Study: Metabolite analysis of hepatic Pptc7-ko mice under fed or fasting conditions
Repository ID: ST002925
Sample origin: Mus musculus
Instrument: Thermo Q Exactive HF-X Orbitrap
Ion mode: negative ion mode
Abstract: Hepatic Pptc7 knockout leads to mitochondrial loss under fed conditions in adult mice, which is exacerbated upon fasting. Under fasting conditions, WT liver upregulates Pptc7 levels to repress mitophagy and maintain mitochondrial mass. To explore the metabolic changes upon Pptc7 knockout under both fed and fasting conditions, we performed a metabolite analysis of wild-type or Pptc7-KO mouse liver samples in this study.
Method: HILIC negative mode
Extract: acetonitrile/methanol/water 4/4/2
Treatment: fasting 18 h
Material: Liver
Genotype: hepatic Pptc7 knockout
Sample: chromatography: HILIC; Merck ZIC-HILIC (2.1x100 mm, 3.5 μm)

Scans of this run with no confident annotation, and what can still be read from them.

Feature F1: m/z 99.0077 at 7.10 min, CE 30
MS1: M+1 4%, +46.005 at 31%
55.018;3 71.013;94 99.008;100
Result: Precursor loses CO to 71.013.

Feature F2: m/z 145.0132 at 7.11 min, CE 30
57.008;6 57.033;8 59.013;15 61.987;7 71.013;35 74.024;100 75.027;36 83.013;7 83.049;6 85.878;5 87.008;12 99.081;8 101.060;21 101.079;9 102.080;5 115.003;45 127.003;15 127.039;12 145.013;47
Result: Composition C5H5O5-; not identified further. The spectrum may be mixed.

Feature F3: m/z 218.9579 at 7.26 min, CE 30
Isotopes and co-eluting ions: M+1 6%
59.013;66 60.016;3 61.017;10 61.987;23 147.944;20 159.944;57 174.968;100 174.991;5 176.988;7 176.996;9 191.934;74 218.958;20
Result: Likely inorganic or metal-containing ion. Confidence 0.80.

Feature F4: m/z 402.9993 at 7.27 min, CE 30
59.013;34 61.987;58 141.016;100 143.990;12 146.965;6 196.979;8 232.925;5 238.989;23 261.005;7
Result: Probably not a sample metabolite as such: salt cluster ion, C8H15O12PNa3-. Confidence 0.97.

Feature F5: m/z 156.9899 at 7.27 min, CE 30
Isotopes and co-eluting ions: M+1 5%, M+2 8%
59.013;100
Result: Precursor loses H3PO4 to 59.013.

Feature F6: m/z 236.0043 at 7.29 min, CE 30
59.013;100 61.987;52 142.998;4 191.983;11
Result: Ranked ion formulas (unconfirmed): C6H6NO9-, score 0.90. The spectrum may be mixed.

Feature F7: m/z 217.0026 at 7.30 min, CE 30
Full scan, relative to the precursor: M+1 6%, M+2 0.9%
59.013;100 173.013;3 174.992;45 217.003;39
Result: Precursor loses C2H2O to 174.992. Ranked ion formulas (unconfirmed): C4H11O6P2-, score 0.31; C5H5N4O4S-, score 0.10.

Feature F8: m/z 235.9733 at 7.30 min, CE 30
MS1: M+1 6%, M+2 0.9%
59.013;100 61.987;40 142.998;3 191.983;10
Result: Probably not a sample metabolite as such: salt cluster ion, C4H8NO6PK-. Confidence 0.97.

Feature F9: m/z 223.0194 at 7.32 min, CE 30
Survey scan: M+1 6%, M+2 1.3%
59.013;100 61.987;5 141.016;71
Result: Probably not a sample metabolite as such: salt cluster ion, C6H9O6Na2-. Confidence 0.97.

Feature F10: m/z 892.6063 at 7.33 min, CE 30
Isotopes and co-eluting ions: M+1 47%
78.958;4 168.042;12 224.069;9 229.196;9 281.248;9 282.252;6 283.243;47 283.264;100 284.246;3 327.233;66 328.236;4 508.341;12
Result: Composition C50H87NO10P-; not identified further.

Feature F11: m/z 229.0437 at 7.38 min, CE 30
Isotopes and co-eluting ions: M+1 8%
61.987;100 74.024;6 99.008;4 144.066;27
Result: Not annotated.

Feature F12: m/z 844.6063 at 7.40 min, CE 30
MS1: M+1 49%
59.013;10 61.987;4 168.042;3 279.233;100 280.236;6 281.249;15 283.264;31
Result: Tentative composition C46H87NO10P-. The call may need more than this one scan.

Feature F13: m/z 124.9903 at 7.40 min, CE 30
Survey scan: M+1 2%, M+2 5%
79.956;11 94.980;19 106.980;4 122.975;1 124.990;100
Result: Likely inorganic or metal-containing ion. Confidence 0.80.

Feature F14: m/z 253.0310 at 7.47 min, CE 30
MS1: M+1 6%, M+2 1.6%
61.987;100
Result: Likely inorganic or metal-containing ion. This scan alone may not settle the call. Confidence 0.78.

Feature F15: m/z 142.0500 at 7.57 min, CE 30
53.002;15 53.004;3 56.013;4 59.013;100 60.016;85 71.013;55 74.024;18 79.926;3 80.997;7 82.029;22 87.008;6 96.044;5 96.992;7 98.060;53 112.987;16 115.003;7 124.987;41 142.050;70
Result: Precursor loses CO2 to 98.060. The spectrum may be mixed.

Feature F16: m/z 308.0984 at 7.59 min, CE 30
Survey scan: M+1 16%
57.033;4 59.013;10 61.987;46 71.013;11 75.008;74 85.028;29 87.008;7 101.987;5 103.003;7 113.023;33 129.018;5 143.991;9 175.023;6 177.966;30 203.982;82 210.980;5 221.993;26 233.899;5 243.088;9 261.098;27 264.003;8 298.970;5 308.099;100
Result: Unassigned.
